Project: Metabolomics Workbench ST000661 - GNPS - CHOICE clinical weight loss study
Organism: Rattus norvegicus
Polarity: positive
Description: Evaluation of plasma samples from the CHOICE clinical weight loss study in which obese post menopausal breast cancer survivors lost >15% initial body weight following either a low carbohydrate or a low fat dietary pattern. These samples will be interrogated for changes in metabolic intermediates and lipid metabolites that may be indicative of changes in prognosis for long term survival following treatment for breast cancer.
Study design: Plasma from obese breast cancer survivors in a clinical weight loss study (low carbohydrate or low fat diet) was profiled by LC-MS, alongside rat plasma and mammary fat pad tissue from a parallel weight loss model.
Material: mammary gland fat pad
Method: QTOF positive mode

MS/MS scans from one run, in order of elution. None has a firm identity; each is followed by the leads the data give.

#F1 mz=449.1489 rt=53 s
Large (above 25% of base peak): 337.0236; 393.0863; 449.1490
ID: Mass differences fit C4H8 to 393.0863. Tentative formulas, best first: C20H25N4O6S+ (score 0.20, explains 91%); C28H21N2O4+ (score 0.18, explains 85%).

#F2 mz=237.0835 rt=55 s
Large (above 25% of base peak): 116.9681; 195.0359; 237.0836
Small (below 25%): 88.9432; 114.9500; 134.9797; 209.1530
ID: Likely calcium adduct ion: CaC8H21O3S+.

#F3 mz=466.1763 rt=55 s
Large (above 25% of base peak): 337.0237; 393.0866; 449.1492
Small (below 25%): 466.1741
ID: Mass differences fit NH3 to 449.1492. Tentative formulas, best first: C28H24N3O4+ (score 0.68, explains 81%); C23H29N3NaO4S+ (score 0.15, explains 89%). Assuming C28H24N3O4+: peaks explained: 449.1492 C28H21N2O4+, 393.0866 C24H13N2O4+.

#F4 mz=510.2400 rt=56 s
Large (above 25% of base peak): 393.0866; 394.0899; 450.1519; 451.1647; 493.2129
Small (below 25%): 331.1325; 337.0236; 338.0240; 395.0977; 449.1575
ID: Tentative composition C22H42NO8P2+. A better scan would help confirm this. Much of the strong signal is not assigned to this ion.

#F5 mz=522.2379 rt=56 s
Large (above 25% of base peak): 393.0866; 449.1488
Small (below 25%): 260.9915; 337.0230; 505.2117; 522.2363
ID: Tentative formulas, best first: C23H40NO10S+ (score 0.39, explains 95%).

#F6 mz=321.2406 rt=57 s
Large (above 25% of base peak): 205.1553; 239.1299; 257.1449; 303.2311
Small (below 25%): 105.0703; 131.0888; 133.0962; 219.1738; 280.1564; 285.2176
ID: Mass differences fit H2O to 303.2311. Fragments with one fitting formula: 105.0703 C8H9+.

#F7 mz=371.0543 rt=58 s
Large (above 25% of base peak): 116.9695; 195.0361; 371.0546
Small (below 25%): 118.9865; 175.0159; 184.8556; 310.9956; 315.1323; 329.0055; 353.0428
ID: Reads as metal adduct ion.

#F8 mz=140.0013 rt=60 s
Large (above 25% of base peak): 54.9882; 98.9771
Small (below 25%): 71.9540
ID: Reads as inorganic or metal-containing ion.

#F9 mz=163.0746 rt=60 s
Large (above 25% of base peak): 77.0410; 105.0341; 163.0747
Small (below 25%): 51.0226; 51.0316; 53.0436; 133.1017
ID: C10H11O2+; most likely C10H10O2 as [M+H]+. No structure assigned. A better scan would help confirm this.
Peak formulas, by exact mass: 51.0226 C4H3+; 105.0341 C7H5O+ loss of C3H6O; 163.0747 C10H11O2+ (precursor)
Candidates for C10H10O2 [M+H]+, with the chance of each: Benzoylacetone, CC(=O)CC(=O)c1ccccc1 (25%); 1-(7-methoxycyclohepta-1,3,4,6-tetraen-1-yl)ethanone, COC1=CC=C=CC=C1C(C)=O (14%); [6-(2-methoxyethenyl)cyclohexa-2,4-dien-1-ylidene]methanone, COC=CC1C=CC=CC1=C=O (13%); not listed (48%)

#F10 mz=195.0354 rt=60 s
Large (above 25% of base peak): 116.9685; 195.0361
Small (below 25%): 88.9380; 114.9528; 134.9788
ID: Reads as inorganic or metal-containing ion.

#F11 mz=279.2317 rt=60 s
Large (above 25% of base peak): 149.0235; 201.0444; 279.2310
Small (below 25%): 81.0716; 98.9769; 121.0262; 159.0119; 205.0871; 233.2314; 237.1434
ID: Composition C18H31O2+; not identified further. A better scan would help confirm this. Much of the strong signal is not assigned to this ion.

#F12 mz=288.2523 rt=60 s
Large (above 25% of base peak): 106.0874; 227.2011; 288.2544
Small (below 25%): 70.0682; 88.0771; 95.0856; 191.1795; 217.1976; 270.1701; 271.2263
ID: Likely Lauryl diethanolamide, CCCCCCCCCCCC(=O)N(CCO)CCO or a close isomer (C16H33NO3, [M+H]+). Class: Fatty Acyls.
Peak formulas, by exact mass: 95.0856 C7H11+; 106.0874 C4H12NO2+; 191.1795 C14H23+ loss of C2H11NO3; 227.2011 C14H27O2+ loss of C2H7NO; 271.2263 C16H31O3+ loss of NH3; 288.2544 C16H34NO3+ (precursor)
Candidates for C16H33NO3 [M+H]+, with the chance of each: Lauryl diethanolamide, CCCCCCCCCCCC(=O)N(CCO)CCO (85%); not listed (15%)

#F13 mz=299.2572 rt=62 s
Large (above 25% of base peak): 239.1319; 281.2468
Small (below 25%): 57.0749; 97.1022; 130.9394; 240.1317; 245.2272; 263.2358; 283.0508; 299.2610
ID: Composition C18H35O3+; not identified further. A better scan would help confirm this.
Peak formulas, by exact mass: 97.1022 C7H13+; 245.2272 C18H29+ loss of 3 H2O; 263.2358 C18H31O+ loss of 2 H2O; 281.2468 C18H33O2+ loss of H2O; 299.2610 C18H35O3+ (precursor)
Candidates for C18H34O3 [M+H]+, with the chance of each: 10-Oxooctadecanoic acid, CCCCCCCCC(=O)CCCCCCCCC(=O)O (17%); 12-Oxooctadecanoic acid, CCCCCCC(=O)CCCCCCCCCCC(=O)O (9%); 9-Oxooctadecanoic acid, CCCCCCCCCC(=O)CCCCCCCC(=O)O (4%); 11-Oxooctadecanoic acid, CCCCCCCC(=O)CCCCCCCCCC(=O)O (3%); not listed (67%)

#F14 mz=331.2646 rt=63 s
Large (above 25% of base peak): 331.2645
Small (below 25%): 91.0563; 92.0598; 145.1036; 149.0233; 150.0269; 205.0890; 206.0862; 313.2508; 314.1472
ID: Tentative composition C22H35O2+. A better scan would help confirm this.

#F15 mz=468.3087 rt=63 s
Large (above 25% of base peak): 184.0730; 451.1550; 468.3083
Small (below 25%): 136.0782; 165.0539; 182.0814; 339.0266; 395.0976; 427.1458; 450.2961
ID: Tentative composition C22H47NO7P+.

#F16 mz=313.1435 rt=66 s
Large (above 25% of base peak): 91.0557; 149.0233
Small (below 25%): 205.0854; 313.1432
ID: [M+H]+ of C19H20O4; a weak lead is Benzyl butyl phthalate, CCCCOC(=O)c1ccccc1C(=O)OCc1ccccc1 or something close to it.
Peak formulas, by exact mass: 149.0233 C8H5O3+; 205.0854 C12H13O3+; 313.1432 C19H21O4+ (precursor)
Candidates for C19H20O4 [M+H]+, with the chance of each: Benzyl butyl phthalate, CCCCOC(=O)c1ccccc1C(=O)OCc1ccccc1 (50%); not listed (50%)

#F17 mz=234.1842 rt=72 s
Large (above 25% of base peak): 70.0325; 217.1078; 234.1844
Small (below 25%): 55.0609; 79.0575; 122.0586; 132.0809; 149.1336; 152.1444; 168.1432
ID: Tentative composition C15H24NO+. A better scan would help confirm this.

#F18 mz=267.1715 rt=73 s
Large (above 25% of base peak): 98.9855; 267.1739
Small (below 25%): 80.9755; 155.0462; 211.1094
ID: Mass differences fit C4H8 to 211.1094. Tentative formulas, best first: C14H28KO2+ (score 0.27, explains 78%).

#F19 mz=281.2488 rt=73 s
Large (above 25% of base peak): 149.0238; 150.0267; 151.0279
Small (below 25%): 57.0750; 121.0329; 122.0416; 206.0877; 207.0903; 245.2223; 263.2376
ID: Tentative composition C18H33O2+. A better scan would help confirm this. Much of the strong signal is not assigned to this ion.

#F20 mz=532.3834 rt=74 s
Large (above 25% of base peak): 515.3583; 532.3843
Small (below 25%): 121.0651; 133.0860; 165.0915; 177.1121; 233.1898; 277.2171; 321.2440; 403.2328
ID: [M+NH4]+ of C28H50O8, probably CC(C)(C)CC(C)(C)c1ccc(OCCOCCOCCOCCOCCOCCOCCO)cc1.
Peak formulas, by exact mass: 121.0651 C8H9O+; 165.0915 C10H13O2+; 233.1898 C16H25O+ (piece *CCOc1ccc(C(C)(C)CC(C)(C)C)cc1); 277.2171 C18H29O2+ (piece *CCOCCOc1ccc(C(C)(C)CC(C)(C)C)cc1); 403.2328 C20H35O8+ (piece *c1ccc(OCCOCCOCCOCCOCCOCCOCCO)cc1); 515.3583 C28H51O8+ loss of NH3; 532.3843 C28H54NO8+ (precursor)
Candidates for C28H50O8 [M+NH4]+, with the chance of each: CC(C)(C)CC(C)(C)c1ccc(OCCOCCOCCOCCOCCOCCOCCO)cc1 (73%); CCCCCC(C)(C)c1ccc(OCCOCCOCCOCCOCCOCCOCCO)cc1 (3%); not listed (24%)

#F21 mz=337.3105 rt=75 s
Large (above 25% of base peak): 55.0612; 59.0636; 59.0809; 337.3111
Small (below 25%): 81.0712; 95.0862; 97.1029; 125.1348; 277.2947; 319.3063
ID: Composition C22H41O2+; not identified further. A better scan would help confirm this.

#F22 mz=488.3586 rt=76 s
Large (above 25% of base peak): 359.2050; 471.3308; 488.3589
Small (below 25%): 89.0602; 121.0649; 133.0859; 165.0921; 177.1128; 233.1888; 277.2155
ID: [M+NH4]+ of C26H46O7, probably CC(C)(C)CC(C)(C)c1ccc(OCCOCCOCCOCCOCCOCCO)cc1.
Peak formulas, by exact mass: 121.0649 C8H9O+; 165.0921 C10H13O2+; 233.1888 C16H25O+ (piece *CCOc1ccc(C(C)(C)CC(C)(C)C)cc1); 359.2050 C18H31O7+ (piece *c1ccc(OCCOCCOCCOCCOCCOCCO)cc1); 471.3308 C26H47O7+ loss of NH3; 488.3589 C26H50NO7+ (precursor)
Candidates for C26H46O7 [M+NH4]+, with the chance of each: CC(C)(C)CC(C)(C)c1ccc(OCCOCCOCCOCCOCCOCCO)cc1 (78%); not listed (22%)

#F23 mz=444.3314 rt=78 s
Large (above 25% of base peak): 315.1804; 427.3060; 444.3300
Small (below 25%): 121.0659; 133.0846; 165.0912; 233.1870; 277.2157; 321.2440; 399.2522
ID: [M+NH4]+ of C24H42O6, probably CC(C)(C)CC(C)(C)c1ccc(OCCOCCOCCOCCOCCO)cc1. Class: Benzene and substituted derivatives.
Peak formulas, by exact mass: 121.0659 C8H9O+; 165.0912 C10H13O2+; 315.1804 C16H27O6+ (piece *c1ccc(OCCOCCOCCOCCOCCO)cc1); 427.3060 C24H43O6+ loss of NH3; 444.3300 C24H46NO6+ (precursor)
Candidates for C24H42O6 [M+NH4]+, with the chance of each: CC(C)(C)CC(C)(C)c1ccc(OCCOCCOCCOCCOCCO)cc1 (77%); not listed (23%)

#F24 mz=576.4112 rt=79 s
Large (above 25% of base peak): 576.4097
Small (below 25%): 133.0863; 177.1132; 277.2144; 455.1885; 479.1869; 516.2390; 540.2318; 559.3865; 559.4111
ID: Tentative composition C30H58NO9+.

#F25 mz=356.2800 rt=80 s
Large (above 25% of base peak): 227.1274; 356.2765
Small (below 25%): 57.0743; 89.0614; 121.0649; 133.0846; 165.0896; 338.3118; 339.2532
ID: Composition C20H38NO4+; not identified further. A better scan would help confirm this.
Peak formulas, by exact mass: 121.0649 C8H9O+; 227.1274 C12H19O4+; 339.2532 C20H35O4+ loss of NH3; 356.2765 C20H38NO4+ (precursor)

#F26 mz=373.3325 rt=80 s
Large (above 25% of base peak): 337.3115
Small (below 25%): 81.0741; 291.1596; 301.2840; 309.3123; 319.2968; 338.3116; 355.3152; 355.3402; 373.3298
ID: C22H45O4+; most likely C22H44O4 as [M+H]+. No structure assigned.

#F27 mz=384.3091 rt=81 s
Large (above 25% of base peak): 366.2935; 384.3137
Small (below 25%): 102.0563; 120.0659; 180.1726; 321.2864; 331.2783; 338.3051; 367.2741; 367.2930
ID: Tentative composition C22H42NO4+.

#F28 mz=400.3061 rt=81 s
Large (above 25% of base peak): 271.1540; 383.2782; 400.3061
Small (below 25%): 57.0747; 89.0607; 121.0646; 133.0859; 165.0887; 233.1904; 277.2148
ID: Tentatively Triton X-45(n=4), CC(C)(C)CC(C)(C)c1ccc(OCCOCCOCCOCCO)cc1 (C22H38O5, [M+NH4]+).
Peak formulas, by exact mass: 121.0646 C8H9O+; 271.1540 C14H23O5+; 383.2782 C22H39O5+ loss of NH3; 400.3061 C22H42NO5+ (precursor)
Candidates for C22H38O5 [M+NH4]+, with the chance of each: Triton X-45(n=4), CC(C)(C)CC(C)(C)c1ccc(OCCOCCOCCOCCO)cc1 (69%); CCCCCC(C)(C)c1ccc(OCCOCCOCCOCCO)cc1 (3%); not listed (28%)

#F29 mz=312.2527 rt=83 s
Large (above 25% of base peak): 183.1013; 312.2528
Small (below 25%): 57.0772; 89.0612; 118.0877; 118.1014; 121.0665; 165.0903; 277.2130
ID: Tentative formulas, best first: C18H34NO3+ (score 0.48, explains 40%).

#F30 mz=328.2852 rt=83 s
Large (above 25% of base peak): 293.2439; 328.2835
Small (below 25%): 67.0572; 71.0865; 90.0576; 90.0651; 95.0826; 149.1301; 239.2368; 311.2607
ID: Composition C19H38NO3+; not identified further.

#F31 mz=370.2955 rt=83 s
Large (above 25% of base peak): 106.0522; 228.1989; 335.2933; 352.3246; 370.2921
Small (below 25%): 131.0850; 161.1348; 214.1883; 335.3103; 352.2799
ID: Unassigned.

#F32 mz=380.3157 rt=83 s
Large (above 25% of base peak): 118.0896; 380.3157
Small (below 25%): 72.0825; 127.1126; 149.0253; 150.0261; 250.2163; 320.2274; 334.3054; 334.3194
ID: Tentative composition C23H42NO3+.

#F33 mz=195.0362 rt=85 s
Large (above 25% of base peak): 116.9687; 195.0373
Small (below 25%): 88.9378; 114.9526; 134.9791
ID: Reads as inorganic or metal-containing ion.

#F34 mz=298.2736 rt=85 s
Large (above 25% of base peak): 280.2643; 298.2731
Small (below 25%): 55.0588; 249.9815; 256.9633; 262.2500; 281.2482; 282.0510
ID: Tentative composition C18H36NO2+. A better scan would help confirm this.
Peak formulas, by exact mass: 280.2643 C18H34NO+ loss of H2O; 281.2482 C18H33O2+ loss of NH3; 298.2731 C18H36NO2+ (precursor)
